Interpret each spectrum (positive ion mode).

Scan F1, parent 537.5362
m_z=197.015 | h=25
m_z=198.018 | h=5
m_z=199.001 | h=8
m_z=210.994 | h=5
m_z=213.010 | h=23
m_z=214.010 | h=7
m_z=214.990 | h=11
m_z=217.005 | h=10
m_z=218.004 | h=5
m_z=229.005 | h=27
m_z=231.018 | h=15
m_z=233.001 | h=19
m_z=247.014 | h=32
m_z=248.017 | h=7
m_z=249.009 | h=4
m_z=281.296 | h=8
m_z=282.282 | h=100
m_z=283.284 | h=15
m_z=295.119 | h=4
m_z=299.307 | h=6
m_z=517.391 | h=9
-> Best ion formula, uncertain: C34H69N2O2+. Some main peaks are unassigned, so the spectrum may be mixed. tR 5.7 min.

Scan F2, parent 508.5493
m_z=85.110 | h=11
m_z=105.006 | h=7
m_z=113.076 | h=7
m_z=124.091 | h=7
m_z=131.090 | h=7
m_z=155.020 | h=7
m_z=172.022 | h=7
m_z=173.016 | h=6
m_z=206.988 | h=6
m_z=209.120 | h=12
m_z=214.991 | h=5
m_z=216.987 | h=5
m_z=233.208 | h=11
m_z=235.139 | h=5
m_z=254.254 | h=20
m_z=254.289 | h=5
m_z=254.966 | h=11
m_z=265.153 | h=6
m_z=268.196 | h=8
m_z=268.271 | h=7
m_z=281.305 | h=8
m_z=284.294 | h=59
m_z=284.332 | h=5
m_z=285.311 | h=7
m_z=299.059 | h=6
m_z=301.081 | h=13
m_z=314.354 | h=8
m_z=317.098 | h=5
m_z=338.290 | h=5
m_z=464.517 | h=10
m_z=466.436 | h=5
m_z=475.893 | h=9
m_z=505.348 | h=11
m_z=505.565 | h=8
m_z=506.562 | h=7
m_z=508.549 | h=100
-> Best ion formula, uncertain: C34H70NO+. A better scan would help confirm this. tR 5.6 min.

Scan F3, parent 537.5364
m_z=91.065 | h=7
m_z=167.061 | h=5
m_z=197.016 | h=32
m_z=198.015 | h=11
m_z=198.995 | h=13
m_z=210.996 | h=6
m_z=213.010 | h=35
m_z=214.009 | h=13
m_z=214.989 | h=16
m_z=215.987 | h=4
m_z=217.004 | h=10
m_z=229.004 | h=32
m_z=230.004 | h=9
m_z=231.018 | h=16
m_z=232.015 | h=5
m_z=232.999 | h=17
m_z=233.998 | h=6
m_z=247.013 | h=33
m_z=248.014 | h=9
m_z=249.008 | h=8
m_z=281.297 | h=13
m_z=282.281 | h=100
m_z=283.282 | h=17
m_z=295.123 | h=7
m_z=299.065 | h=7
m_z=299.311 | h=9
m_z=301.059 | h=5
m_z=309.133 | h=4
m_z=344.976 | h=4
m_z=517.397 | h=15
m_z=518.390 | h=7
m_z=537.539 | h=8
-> Best ion formula, uncertain: C34H69N2O2+. Some main peaks are unassigned, so the spectrum may be mixed. tR 5.7 min.

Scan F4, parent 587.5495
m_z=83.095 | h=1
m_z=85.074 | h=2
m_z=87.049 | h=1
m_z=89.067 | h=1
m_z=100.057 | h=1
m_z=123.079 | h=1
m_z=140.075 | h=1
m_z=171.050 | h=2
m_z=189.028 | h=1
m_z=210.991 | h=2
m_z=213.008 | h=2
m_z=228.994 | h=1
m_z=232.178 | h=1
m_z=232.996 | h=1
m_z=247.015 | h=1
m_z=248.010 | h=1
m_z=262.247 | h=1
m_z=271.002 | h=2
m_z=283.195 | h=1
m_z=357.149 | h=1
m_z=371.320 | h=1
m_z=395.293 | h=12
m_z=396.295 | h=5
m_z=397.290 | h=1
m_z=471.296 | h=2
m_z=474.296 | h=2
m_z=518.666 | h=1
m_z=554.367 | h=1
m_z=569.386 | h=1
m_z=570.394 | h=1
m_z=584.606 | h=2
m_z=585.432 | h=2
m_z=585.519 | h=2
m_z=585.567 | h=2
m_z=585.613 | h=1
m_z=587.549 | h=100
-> The ion is C36H72N2NaO2+. This ion alone may not settle the call. tR 5.8 min.

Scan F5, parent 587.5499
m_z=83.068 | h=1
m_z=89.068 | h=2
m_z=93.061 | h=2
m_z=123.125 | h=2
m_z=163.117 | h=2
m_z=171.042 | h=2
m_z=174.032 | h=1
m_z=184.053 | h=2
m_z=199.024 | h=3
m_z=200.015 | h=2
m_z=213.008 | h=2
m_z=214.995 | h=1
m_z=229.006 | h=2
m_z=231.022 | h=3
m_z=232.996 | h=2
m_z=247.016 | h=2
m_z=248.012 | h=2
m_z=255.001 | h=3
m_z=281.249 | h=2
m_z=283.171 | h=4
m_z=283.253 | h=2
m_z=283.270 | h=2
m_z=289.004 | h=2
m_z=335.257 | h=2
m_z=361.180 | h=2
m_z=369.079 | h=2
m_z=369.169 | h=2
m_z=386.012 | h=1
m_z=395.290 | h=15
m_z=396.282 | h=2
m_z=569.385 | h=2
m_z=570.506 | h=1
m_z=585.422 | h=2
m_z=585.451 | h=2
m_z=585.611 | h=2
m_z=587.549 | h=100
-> The ion is C36H72N2NaO2+. This ion alone may not settle the call. tR 5.8 min.

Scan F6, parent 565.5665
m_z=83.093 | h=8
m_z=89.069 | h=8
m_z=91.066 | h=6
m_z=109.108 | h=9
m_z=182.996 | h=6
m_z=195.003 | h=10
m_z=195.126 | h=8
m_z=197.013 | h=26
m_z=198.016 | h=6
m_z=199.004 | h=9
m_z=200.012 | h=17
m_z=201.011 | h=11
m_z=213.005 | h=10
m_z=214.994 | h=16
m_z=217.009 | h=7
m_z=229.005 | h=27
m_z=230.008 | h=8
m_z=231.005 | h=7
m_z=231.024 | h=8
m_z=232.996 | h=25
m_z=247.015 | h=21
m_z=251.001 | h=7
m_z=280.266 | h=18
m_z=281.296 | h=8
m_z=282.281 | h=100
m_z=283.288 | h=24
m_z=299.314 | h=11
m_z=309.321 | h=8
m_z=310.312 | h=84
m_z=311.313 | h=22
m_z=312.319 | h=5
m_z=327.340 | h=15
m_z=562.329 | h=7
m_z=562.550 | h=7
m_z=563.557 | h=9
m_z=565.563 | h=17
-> [M+H]+ of C36H72N2O2; a weak lead is N-[2-(hexadecanoylamino)ethyl]octadecanamide, CCCCCCCCCCCCCCCCCC(=O)NCCNC(=O)CCCCCCCCCCCCCCC or something close to it. A better scan would help confirm this. (p = 0.69). tR 5.7 min.
Candidates for C36H72N2O2 [M+H]+, with the chance of each: N-[2-(hexadecanoylamino)ethyl]octadecanamide, CCCCCCCCCCCCCCCCCC(=O)NCCNC(=O)CCCCCCCCCCCCCCC 0.69 | none of these 0.31
Peak formulas, by exact mass: m/z 280.266 C18H34NO+ | m/z 281.296 C18H37N2+ | m/z 282.281 C18H36NO+ | m/z 310.312 C20H40NO+ | m/z 327.340 C20H43N2O+ | m/z 565.563 C36H73N2O2+ precursor

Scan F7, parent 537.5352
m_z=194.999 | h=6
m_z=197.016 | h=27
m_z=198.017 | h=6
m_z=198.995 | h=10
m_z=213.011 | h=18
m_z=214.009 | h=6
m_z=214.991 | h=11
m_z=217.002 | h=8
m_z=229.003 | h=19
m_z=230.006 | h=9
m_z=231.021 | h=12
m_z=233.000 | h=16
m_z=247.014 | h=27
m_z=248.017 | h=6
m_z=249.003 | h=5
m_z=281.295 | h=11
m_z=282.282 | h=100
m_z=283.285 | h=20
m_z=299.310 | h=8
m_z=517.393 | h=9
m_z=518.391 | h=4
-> Best ion formula, uncertain: C34H69N2O2+. tR 5.7 min.

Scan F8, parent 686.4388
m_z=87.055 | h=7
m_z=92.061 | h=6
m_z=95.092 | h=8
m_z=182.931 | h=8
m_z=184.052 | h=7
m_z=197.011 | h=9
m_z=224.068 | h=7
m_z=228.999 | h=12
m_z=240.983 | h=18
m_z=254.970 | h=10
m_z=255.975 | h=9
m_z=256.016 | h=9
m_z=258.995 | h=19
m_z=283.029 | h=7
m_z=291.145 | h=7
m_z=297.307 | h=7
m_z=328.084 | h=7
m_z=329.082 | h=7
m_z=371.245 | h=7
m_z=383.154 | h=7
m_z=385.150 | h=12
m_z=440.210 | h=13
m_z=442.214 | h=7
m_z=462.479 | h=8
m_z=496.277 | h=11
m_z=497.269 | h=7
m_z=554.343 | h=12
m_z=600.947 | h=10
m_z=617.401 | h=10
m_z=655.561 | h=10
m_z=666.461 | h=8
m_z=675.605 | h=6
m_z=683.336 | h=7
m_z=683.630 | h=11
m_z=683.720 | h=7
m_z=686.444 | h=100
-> Best ion formula, uncertain: C36H65NO9P+. A better scan would help confirm this. tR 6.1 min.

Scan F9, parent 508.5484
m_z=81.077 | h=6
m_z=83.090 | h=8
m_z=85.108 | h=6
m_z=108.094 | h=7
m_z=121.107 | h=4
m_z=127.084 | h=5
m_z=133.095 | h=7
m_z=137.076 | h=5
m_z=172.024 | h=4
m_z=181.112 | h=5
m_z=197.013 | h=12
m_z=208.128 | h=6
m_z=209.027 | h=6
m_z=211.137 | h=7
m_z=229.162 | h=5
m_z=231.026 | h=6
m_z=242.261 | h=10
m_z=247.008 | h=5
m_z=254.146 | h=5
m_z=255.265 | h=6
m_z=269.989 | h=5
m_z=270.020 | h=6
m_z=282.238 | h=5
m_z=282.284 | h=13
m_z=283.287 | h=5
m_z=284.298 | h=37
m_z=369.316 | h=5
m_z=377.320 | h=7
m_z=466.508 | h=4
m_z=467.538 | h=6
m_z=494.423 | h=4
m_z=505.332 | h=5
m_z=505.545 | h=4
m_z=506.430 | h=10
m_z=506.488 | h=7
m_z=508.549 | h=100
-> Best ion formula, uncertain: C34H70NO+. A better scan would help confirm this. tR 5.6 min.

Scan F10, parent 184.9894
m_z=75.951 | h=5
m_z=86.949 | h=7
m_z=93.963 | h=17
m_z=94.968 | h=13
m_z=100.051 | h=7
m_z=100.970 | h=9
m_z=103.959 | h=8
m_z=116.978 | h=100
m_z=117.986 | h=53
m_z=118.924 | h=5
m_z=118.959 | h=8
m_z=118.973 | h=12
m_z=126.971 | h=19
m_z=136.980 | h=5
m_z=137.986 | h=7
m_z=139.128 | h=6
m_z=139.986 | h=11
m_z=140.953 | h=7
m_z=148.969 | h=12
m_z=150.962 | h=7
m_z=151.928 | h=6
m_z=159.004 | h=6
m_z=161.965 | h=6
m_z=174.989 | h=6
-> Likely inorganic or metal-containing ion. (p = 0.80). tR 6.2 min.

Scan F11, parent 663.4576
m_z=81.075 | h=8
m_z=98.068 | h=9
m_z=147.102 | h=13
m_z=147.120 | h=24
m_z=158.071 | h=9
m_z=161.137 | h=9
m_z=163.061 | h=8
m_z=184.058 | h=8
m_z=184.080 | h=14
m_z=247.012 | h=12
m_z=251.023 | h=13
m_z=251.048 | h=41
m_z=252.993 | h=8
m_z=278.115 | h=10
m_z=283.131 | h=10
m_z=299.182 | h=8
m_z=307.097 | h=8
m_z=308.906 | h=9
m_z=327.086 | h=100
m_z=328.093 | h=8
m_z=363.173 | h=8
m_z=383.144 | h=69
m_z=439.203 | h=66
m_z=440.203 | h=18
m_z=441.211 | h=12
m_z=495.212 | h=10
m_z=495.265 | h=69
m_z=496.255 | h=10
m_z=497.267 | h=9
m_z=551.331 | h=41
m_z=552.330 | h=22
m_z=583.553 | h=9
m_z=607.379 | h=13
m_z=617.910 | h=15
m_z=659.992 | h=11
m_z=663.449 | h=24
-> Best ion formula, uncertain: C42H64O4P+. tR 6.1 min.

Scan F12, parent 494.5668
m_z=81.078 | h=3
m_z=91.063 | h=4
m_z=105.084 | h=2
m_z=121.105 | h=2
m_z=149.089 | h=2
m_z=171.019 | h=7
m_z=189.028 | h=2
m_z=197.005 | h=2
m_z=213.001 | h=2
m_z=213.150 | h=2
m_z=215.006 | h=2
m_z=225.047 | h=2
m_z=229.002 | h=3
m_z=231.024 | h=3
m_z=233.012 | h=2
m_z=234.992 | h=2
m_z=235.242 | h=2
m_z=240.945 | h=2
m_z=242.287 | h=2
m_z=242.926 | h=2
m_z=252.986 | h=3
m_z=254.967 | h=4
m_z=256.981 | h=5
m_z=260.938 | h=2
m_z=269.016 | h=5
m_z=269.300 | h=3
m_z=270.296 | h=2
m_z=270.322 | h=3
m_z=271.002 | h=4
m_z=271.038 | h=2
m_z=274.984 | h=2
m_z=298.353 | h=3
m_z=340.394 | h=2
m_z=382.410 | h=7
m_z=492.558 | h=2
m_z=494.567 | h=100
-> Best ion formula, uncertain: C34H72N+. tR 4.7 min.

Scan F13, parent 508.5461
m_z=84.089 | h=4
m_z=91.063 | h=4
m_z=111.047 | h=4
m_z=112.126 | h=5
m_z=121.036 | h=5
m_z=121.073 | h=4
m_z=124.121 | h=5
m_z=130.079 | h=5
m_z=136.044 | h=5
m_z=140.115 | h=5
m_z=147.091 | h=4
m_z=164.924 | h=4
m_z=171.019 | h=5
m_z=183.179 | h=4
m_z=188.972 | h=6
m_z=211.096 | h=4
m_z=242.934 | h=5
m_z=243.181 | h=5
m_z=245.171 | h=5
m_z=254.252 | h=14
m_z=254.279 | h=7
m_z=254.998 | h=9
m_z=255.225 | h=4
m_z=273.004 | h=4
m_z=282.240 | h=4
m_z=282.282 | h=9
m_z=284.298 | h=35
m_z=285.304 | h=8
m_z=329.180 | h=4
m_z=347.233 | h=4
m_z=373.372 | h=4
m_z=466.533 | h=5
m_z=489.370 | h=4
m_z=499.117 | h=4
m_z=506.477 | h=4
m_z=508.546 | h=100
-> Best ion formula, uncertain: C34H70NO+. A better scan would help confirm this. tR 5.4 min.

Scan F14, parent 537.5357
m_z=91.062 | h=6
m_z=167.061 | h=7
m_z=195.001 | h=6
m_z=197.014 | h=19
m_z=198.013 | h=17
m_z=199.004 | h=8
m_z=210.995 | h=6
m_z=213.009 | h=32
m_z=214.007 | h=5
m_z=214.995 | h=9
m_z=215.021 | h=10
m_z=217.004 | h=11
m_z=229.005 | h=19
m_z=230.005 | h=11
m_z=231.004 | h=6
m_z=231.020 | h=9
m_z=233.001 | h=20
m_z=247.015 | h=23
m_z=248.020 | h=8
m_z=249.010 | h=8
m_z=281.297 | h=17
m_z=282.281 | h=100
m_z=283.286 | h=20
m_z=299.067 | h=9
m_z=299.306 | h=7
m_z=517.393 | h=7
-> Best ion formula, uncertain: C34H69N2O2+. Some main peaks are unassigned, so the spectrum may be mixed. tR 5.8 min.

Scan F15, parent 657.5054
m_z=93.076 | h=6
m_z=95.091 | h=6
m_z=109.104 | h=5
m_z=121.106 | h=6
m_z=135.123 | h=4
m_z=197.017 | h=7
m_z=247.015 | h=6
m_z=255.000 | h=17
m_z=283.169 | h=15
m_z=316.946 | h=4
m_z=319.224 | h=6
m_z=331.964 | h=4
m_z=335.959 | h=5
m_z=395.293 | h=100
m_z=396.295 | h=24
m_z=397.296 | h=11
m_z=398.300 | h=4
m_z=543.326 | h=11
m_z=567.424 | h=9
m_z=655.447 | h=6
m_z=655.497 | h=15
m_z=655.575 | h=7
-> Ranked ion formulas (unconfirmed): C36H69N2O8+ (63% of fragment height). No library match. tR 5.2 min.

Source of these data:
MS platform: impact
Run details: run type: blank; method: aqueous extract, LC-MS positive
Title: Leishmania major ear infection Apr 2017
